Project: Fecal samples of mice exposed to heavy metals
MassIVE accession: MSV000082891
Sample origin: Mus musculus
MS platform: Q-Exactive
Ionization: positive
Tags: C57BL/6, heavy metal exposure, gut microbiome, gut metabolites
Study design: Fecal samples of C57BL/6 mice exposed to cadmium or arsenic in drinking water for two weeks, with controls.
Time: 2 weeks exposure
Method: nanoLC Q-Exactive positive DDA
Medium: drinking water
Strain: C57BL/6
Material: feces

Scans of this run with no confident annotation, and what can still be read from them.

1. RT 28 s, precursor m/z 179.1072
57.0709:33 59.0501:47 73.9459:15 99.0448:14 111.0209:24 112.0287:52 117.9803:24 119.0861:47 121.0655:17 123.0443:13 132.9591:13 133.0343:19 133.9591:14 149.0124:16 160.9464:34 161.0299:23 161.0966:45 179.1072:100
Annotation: Likely formula C11H14O2 ([M+H]+, ion C11H15O2+).

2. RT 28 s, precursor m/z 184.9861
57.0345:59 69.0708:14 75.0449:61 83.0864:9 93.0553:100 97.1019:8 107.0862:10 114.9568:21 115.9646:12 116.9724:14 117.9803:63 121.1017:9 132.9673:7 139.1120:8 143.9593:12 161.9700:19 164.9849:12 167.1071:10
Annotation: Formula: undetermined. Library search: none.

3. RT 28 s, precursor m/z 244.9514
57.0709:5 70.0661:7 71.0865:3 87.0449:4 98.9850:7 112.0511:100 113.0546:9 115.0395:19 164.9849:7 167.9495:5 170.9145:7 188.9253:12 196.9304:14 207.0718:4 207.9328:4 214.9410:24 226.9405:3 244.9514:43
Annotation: Precursor loses CH2O to 214.9410. Formula: undetermined. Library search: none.

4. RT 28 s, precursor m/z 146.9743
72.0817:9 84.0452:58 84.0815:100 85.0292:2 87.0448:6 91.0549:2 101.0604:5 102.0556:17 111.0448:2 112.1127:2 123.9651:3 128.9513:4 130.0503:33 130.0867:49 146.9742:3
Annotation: Formula: undetermined. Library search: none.

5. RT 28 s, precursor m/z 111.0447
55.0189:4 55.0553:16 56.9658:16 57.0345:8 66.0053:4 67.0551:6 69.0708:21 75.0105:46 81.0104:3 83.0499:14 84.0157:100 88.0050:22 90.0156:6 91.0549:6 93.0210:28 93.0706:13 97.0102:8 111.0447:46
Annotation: Tentative composition C6H7O2+. A better scan would help confirm this. Much of the strong signal is not assigned to this ion.

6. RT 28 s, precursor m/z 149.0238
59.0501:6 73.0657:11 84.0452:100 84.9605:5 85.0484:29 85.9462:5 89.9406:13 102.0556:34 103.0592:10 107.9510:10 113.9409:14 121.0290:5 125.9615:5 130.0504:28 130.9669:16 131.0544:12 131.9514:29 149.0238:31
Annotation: Ion formula C8H5O3+; adduct and structure open. Possibly formed in the source. Much of the strong signal is not assigned to this ion.

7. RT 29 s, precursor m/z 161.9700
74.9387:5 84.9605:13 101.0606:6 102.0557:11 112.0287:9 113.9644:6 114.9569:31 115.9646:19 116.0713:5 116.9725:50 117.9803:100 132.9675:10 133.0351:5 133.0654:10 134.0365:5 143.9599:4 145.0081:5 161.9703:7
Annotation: Likely inorganic or metal-containing ion.

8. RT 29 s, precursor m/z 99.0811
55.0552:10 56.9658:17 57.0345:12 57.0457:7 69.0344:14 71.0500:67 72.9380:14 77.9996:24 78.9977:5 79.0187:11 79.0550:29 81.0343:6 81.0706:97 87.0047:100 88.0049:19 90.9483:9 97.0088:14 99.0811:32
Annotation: Ion formula C6H11O+; adduct and structure open.
